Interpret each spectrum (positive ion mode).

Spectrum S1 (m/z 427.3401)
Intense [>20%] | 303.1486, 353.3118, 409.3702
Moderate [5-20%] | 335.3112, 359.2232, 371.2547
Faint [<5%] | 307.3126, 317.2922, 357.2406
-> Best ion formula, uncertain: C25H47O5+. A better scan would help confirm this. Much of the strong signal is not assigned to this ion. Retention time: 6.9 min.

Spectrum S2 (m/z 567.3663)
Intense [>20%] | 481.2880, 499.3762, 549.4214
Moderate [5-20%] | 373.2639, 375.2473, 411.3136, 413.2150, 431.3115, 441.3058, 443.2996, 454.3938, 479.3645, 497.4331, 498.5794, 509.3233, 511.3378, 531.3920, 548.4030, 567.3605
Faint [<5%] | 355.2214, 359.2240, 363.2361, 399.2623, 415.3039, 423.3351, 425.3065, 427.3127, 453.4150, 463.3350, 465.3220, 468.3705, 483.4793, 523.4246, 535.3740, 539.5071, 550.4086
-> Ion formula C35H51O6+; adduct and structure open. A better scan would help confirm this. Much of the strong signal is not assigned to this ion. Retention time: 6.7 min.

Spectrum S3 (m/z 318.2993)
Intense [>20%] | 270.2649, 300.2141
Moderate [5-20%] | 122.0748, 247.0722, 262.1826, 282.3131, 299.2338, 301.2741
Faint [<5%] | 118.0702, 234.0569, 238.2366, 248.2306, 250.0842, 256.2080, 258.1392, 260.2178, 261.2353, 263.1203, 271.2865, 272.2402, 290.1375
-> Best ion formula, uncertain: C18H40NO3+. Much of the strong signal is not assigned to this ion. Retention time: 6.9 min.

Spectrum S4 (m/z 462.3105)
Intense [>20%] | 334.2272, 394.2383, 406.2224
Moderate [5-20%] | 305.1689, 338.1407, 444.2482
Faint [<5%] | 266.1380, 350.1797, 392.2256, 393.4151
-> Ion formula C29H40N3O2+; adduct and structure open. A better scan would help confirm this. Much of the strong signal is not assigned to this ion. Retention time: 6.9 min.

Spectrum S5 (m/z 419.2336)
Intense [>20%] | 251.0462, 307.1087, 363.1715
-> [M+H]+ of C24H35O4P; a weak lead is CC(C)(C)c1ccc(OP(=O)(O)Oc2ccccc2C(C)(C)C)c(C(C)(C)C)c1 or something close to it. Likely class: Organic phosphoric acids and derivatives. (p = 0.50). Retention time: 7.0 min.
Possible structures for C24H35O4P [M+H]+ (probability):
- CC(C)(C)c1ccc(OP(=O)(O)Oc2ccccc2C(C)(C)C)c(C(C)(C)C)c1 (22%)
- CC(C)(C)c1ccc(OP(=O)(O)Oc2ccc(C(C)(C)C)cc2C(C)(C)C)cc1 (in silico) (5%)
- none of these (73%)

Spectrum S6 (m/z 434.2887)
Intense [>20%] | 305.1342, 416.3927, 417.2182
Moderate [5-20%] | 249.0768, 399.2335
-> Best ion formula, uncertain: C25H40NO5+. A better scan would help confirm this. Much of the strong signal is not assigned to this ion. Retention time: 6.8 min.

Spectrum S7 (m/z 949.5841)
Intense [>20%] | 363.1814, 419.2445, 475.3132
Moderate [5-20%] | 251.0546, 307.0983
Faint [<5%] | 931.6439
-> Best ion formula, uncertain: C56H87O8P2+. A better scan would help confirm this. (p = 0.74). Retention time: 7.0 min.
Possible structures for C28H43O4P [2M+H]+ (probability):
- bis(2,4-ditert-butylphenyl) hydrogen phosphate, CC(C)(C)c1ccc(OP(=O)(O)Oc2ccc(C(C)(C)C)cc2C(C)(C)C)c(C(C)(C)C)c1 (29%)
- bis(2,6-ditert-butylphenyl) hydrogen phosphate, CC(C)(C)c1cccc(C(C)(C)C)c1OP(=O)(O)Oc1c(C(C)(C)C)cccc1C(C)(C)C (3%)
- none of these (68%)

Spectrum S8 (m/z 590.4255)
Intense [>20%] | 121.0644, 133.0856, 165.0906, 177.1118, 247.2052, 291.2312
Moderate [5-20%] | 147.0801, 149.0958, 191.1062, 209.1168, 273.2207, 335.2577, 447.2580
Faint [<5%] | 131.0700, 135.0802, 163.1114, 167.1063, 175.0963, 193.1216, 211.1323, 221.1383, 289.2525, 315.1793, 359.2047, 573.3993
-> [M+NH4]+ of C31H56O9; a weak lead is CCCCCCCCCc1ccc(OCCOCCOCCOCCOCCOCCOCCOCCO)cc1 or something close to it. (p = 0.52). Retention time: 6.7 min.
Possible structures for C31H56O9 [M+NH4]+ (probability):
- CCCCCCCCCc1ccc(OCCOCCOCCOCCOCCOCCOCCOCCO)cc1 (32%)
- CCCCCCC(C)(C)c1ccc(OCCOCCOCCOCCOCCOCCOCCOCCO)cc1 (6%)
- CCC(C)CCC(CC)c1ccc(OCCOCCOCCOCCOCCOCCOCCOCCO)cc1 (4%)
- CCCCC(CCCC)c1ccc(OCCOCCOCCOCCOCCOCCOCCOCCO)cc1 (4%)
- CCCCCC(C)(CC)c1ccc(OCCOCCOCCOCCOCCOCCOCCOCCO)cc1 (3%)
- none of these (51%)

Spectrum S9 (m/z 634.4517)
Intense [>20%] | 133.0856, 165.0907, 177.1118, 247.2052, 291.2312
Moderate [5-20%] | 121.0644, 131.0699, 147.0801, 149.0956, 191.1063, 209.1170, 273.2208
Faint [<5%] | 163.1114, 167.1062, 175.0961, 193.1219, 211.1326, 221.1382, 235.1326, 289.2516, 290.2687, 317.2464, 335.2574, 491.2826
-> Tentatively Nonoxynol-9, CCCCCCCCCc1ccc(OCCOCCOCCOCCOCCOCCOCCOCCOCCO)cc1 (C33H60O10, [M+NH4]+). Likely class: Phenol ethers. (p = 0.52). Retention time: 6.6 min.
Possible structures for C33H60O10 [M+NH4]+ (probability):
- Nonoxynol-9, CCCCCCCCCc1ccc(OCCOCCOCCOCCOCCOCCOCCOCCOCCO)cc1 (52%)
- CCC(C)CCC(CC)c1ccc(OCCOCCOCCOCCOCCOCCOCCOCCOCCO)cc1 (7%)
- CCC(C)CC(C)(CC)c1ccc(OCCOCCOCCOCCOCCOCCOCCOCCOCCO)cc1 (6%)
- CCCCCCC(C)(C)c1ccc(OCCOCCOCCOCCOCCOCCOCCOCCOCCO)cc1 (5%)
- none of these (30%)

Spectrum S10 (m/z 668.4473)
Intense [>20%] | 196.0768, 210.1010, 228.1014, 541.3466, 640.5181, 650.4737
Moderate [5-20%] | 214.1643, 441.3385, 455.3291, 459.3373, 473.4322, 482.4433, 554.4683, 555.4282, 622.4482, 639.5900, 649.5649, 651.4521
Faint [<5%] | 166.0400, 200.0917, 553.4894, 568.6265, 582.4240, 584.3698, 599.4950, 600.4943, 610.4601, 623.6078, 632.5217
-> [M+H]+ of C35H61N3O9; a weak lead is CCC(C)C1C(=O)OC(C(C)C)C(=O)N(C)C(CC(C)C)C(=O)OC(C(C)C)C(=O)N(C)C(C(C)C)C(=O)OC(C(C)C)C(=O)N1C or something close to it. Likely class: Peptidomimetics. A better scan would help confirm this. (p = 0.52). Retention time: 6.7 min.
Possible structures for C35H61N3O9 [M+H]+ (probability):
- Enniatin A1, CCC(C)C1C(=O)OC(C(C)C)C(=O)N(C)C(C(C)CC)C(=O)OC(C(C)C)C(=O)N(C)C(C(C)C)C(=O)OC(C(C)C)C(=O)N1C (30%)
- CCC(C)C1C(=O)OC(C(C)C)C(=O)N(C)C(CC(C)C)C(=O)OC(C(C)C)C(=O)N(C)C(C(C)C)C(=O)OC(C(C)C)C(=O)N1C (6%)
- Enniatin E, CCC(C)C1C(=O)OC(C(C)C)C(=O)N(C)C(C(C)C)C(=O)OC(C(C)C)C(=O)N(C)C(CC(C)C)C(=O)OC(C(C)C)C(=O)N1C (3%)
- CCC(C)C1C(=O)OC(C(C)C)C(=O)N(C)C(C(C)C)C(=O)OC(C(C)C)C(=O)N(C)C(C(C)C)C(=O)OC(CC(C)C)C(=O)N1C (3%)
- none of these (58%)

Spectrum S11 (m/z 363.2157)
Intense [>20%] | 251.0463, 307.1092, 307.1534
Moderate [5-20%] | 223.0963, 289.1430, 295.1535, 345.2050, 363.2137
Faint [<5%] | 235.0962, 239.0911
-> C21H31O5+; most likely C21H30O5 as [M+H]+. No structure assigned. Retention time: 6.8 min.

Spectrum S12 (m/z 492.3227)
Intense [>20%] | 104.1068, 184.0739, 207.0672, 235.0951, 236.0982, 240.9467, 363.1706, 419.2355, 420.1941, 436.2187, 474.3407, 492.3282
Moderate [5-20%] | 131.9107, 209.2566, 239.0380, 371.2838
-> Best ion formula, uncertain: C28H47NO4P+. This ion alone may not settle the call. Retention time: 6.9 min.

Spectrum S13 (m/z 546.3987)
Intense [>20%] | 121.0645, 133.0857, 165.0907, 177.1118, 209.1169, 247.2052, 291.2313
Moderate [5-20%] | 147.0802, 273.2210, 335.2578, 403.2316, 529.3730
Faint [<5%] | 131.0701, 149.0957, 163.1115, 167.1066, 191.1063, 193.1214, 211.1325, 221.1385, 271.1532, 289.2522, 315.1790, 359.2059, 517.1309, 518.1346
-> [M+NH4]+ of C29H52O8; a weak lead is CCCCCCCCCc1ccc(OCCOCCOCCOCCOCCOCCOCCO)cc1 or something close to it. (p = 0.51). Retention time: 6.8 min.
Possible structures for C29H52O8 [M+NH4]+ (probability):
- CCCCCCCCCc1ccc(OCCOCCOCCOCCOCCOCCOCCO)cc1 (21%)
- CCCCCCC(C)(C)c1ccc(OCCOCCOCCOCCOCCOCCOCCO)cc1 (17%)
- none of these (62%)

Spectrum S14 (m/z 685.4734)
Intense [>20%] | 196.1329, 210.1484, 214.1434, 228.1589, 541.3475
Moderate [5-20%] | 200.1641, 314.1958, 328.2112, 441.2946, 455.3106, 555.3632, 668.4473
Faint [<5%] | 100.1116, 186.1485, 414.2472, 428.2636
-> C35H65N4O9+; most likely C35H61N3O9 as [M+NH4]+. No structure assigned. Likely class: Peptidomimetics. (p = 0.98). Retention time: 6.7 min.
Possible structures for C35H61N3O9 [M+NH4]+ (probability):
- Enniatin A1, CCC(C)C1C(=O)OC(C(C)C)C(=O)N(C)C(C(C)CC)C(=O)OC(C(C)C)C(=O)N(C)C(C(C)C)C(=O)OC(C(C)C)C(=O)N1C (10%)
- CCC(C)C1C(=O)OC(C(C)C)C(=O)N(C)C(CC(C)C)C(=O)OC(C(C)C)C(=O)N(C)C(C(C)C)C(=O)OC(C(C)C)C(=O)N1C (3%)
- none of these (87%)

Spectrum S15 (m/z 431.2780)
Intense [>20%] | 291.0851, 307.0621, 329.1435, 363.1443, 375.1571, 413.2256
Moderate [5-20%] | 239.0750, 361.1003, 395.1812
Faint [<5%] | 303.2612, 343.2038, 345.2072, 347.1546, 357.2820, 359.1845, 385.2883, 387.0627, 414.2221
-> Ion formula C26H39O5+; adduct and structure open. A better scan would help confirm this. Much of the strong signal is not assigned to this ion. Retention time: 6.9 min.

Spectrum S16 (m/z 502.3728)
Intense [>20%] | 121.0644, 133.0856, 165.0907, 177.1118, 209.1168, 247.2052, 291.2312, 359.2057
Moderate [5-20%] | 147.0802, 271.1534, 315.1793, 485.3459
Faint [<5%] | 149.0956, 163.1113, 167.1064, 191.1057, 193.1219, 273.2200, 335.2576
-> [M+NH4]+ of C27H48O7; a weak lead is CCCCCCCCCc1ccc(OCCOCCOCCOCCOCCOCCO)cc1 or something close to it. Likely class: Benzene and substituted derivatives. (p = 0.52). Retention time: 7.0 min.
Possible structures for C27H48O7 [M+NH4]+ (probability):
- CCCCCCCCCc1ccc(OCCOCCOCCOCCOCCOCCO)cc1 (37%)
- CCCCCCC(C)(C)c1ccc(OCCOCCOCCOCCOCCOCCO)cc1 (29%)
- CCC(C)CCC(CC)c1ccc(OCCOCCOCCOCCOCCOCCO)cc1 (4%)
- none of these (30%)

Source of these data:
Source given for the study: soil microbial community
MS platform: LTQ Orbitrap Velos Pro
Material: arid grassland soil
Treatment: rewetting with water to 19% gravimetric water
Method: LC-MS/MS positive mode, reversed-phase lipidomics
Time: 90 min after wet-up
Project: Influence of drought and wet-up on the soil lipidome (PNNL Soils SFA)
